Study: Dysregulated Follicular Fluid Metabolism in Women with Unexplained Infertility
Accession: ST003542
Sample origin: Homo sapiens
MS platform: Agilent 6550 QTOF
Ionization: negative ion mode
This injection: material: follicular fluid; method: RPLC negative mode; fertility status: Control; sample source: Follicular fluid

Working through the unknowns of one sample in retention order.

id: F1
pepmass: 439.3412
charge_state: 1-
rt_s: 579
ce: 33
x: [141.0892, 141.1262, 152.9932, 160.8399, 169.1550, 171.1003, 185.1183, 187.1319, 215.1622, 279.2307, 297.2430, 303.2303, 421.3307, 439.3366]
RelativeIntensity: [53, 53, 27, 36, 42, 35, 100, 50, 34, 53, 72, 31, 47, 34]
Neutral losses: H2O to 421.3307. No formula scored well. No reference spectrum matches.

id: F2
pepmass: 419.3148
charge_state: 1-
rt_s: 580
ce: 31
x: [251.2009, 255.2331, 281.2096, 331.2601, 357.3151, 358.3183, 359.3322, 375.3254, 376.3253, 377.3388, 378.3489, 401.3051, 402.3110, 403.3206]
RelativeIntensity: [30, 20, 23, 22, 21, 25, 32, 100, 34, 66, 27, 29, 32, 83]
Best ion formula, uncertain: C26H43O4-. Some main peaks are unassigned, so the spectrum may be mixed.

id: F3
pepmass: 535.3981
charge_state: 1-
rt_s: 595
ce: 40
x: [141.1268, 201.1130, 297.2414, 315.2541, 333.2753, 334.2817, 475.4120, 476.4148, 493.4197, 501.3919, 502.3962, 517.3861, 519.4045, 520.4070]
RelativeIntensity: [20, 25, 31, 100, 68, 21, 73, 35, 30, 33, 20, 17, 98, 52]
Best ion formula, uncertain: C32H55O6-. This ion alone may not settle the call.

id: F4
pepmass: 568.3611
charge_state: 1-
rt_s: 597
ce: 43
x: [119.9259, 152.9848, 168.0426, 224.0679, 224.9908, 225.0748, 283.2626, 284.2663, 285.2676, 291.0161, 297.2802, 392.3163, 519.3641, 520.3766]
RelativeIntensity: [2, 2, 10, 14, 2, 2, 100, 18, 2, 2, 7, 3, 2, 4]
Likely the lipid LPC 18:0 (C26H54NO7P, [M+HCOO]-). A better scan would help confirm this. Estimated probability 0.87.
Peak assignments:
- 168.0426 C4H11NO4P-
- 224.0679 C7H15NO5P-
- 283.2626 C18H35O2-

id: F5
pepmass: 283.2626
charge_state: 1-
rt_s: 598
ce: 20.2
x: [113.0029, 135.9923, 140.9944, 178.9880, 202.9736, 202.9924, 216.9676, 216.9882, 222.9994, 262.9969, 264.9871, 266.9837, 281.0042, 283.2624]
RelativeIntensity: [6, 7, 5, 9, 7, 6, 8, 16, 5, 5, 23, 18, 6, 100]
Best ion formula, uncertain: C18H35O2-.

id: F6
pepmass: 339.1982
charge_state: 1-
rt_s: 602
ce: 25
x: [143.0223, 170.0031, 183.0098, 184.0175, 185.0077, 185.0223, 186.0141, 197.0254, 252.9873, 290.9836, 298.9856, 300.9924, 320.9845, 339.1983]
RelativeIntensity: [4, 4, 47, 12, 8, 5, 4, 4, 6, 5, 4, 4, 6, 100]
C19H31O3S-; most likely C19H32O3S as [M-H]-. No structure assigned. Estimated probability 0.81.
Chance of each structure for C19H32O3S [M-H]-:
- 4-tridecylbenzenesulfonic acid, CCCCCCCCCCCCCc1ccc(S(=O)(=O)O)cc1: 29%
- 3-tridecylbenzenesulfonic acid, CCCCCCCCCCCCCc1cccc(S(=O)(=O)O)c1: 4%
- 4-tridecan-3-ylbenzenesulfonic acid, CCCCCCCCCCC(CC)c1ccc(S(=O)(=O)O)cc1: 4%
- none of these: 63%
Peak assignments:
- 183.0098 C8H7O3S-
- 184.0175 C8H8O3S-•
- 197.0254 C9H9O3S-
- 339.1983 C19H31O3S- (precursor)

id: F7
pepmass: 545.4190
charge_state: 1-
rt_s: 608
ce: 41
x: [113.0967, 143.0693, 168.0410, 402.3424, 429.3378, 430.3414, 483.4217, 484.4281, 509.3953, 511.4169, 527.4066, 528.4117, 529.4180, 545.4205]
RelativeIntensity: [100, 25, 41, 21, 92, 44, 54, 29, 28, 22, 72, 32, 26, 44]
Neutral losses: H2O to 527.4066. By mass alone: 113.0967 C7H13O-. No formula scored well. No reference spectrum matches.

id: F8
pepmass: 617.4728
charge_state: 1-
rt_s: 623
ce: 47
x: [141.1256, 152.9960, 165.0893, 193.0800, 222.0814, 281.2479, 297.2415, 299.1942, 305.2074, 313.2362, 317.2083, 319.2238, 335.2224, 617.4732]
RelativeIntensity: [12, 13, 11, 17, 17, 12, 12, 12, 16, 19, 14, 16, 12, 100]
Ion formula C36H66NaO6-; adduct and structure open. This ion alone may not settle the call.
